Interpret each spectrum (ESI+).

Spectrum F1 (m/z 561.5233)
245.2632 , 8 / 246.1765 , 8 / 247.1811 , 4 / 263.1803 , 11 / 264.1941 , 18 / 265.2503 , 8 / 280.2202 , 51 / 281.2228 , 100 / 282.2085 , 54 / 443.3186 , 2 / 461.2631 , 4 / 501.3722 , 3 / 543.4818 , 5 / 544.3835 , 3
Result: Tentative composition C36H67N2O2+. The selected precursor is its M+2 isotope peak. Eluted at 21.3 min.

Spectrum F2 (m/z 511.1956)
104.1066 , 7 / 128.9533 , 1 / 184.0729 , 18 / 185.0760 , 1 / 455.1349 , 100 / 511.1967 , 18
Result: Mass differences fit C4H8 to 455.1349. Small ions: 104.1066 C5H14NO+. Eluted at 20.9 min.

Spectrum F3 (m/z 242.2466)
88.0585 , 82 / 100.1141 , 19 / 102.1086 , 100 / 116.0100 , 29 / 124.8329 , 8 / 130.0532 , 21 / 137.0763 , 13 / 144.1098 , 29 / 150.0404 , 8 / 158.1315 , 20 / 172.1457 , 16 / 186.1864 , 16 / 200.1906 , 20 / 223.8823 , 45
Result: Tentative composition C15H32NO+. A better scan would help confirm this. Some main peaks are unassigned, so the spectrum may be mixed. Eluted at 20.9 min.

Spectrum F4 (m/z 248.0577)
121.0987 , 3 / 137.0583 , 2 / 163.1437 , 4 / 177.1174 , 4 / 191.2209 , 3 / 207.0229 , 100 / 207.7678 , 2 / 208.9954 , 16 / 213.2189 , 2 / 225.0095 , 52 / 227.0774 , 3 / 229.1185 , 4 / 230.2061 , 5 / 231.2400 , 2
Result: Reads as siloxane background ion. A better scan would help confirm this. Confidence 0.93. Eluted at 20.8 min.

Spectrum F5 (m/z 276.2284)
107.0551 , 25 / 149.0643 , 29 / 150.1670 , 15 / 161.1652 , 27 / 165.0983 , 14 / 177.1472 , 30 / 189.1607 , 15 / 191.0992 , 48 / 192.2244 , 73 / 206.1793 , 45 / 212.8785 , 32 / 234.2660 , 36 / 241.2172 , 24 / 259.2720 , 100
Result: The ion is C16H31NNaO+. Another ion of the same compound would help confirm this. Some main peaks are unassigned, so the spectrum may be mixed. Eluted at 20.7 min.

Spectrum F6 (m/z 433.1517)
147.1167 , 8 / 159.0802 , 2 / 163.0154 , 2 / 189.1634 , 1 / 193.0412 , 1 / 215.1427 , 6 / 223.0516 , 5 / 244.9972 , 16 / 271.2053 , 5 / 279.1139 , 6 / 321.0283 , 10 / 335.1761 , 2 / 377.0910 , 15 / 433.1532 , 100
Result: Mass differences fit C4H8 to 377.0910, H3PO4 to 335.1761. Small ions: 147.1167 C11H15+. Ranked ion formulas (unconfirmed): C24H27NaO4P+ 0.12. Eluted at 20.6 min.

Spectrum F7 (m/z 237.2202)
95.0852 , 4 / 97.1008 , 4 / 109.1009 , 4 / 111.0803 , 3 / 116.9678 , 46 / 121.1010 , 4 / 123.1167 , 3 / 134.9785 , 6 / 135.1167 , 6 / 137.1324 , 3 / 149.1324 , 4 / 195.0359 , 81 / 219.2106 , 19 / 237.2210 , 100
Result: The ion is C16H29O+. Some main peaks are unassigned, so the spectrum may be mixed. Eluted at 20.9 min.

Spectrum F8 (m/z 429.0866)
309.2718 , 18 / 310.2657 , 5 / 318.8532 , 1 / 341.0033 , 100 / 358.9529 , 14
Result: Reads as siloxane background ion. A better scan would help confirm this. Confidence 0.93. Eluted at 20.8 min.

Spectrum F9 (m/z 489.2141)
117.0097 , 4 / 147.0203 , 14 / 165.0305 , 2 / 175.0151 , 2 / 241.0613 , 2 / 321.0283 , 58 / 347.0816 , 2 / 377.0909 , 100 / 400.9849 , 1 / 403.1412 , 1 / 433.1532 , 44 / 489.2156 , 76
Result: Mass differences fit C4H8 to 433.1532. Ranked ion formulas (unconfirmed): C23H39O7P2+ 0.28. Eluted at 20.7 min.

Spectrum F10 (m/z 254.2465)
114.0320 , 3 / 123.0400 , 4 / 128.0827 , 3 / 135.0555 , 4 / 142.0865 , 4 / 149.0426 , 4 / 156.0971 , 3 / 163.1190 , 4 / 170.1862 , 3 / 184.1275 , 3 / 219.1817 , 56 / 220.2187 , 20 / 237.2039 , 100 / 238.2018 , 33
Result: Tentative composition C16H32NO+. A better scan would help confirm this. Some main peaks are unassigned, so the spectrum may be mixed. Eluted at 20.5 min.

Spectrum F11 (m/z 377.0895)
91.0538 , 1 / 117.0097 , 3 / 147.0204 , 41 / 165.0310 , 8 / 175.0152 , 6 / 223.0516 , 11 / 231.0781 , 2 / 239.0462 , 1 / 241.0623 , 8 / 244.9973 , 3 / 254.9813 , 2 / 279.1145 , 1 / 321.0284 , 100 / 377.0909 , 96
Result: Reads as metal adduct ion. Confidence 0.66. Eluted at 20.8 min.

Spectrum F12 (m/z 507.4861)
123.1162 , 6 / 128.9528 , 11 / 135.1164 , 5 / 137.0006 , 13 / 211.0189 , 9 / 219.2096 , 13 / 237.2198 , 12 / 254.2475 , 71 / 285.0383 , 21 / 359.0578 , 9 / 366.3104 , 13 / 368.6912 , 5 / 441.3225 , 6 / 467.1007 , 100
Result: The ion is C32H63N2O2+. A better scan would help confirm this. Eluted at 20.8 min.

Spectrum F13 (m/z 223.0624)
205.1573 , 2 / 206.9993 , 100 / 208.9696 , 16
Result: Reads as siloxane background ion. A better scan would help confirm this. Confidence 0.93. Eluted at 20.6 min.

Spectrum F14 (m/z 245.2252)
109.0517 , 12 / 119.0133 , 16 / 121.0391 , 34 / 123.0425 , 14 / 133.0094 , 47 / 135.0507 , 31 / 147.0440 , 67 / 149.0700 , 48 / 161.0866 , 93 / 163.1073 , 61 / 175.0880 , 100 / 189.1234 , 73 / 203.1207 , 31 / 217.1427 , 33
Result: Tentative composition C18H29+. Another ion of the same compound would help confirm this. Some main peaks are unassigned, so the spectrum may be mixed. Eluted at 21.2 min.

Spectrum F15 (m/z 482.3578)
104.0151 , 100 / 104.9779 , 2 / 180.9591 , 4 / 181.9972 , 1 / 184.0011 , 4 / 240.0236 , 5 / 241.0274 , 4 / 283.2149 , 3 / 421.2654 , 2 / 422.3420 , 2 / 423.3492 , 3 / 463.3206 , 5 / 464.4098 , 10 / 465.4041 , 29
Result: The ion is C24H53NO6P+. A better scan would help confirm this. Some main peaks are unassigned, so the spectrum may be mixed. Eluted at 20.9 min.

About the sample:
Sample origin: Homo sapiens
MS platform: LTQ Orbitrap Velos
Sample metadata: material: Calu-3 2B4 cells; method: lipidomics, positive mode; treatment: mock infection; time: 24 hours
Project: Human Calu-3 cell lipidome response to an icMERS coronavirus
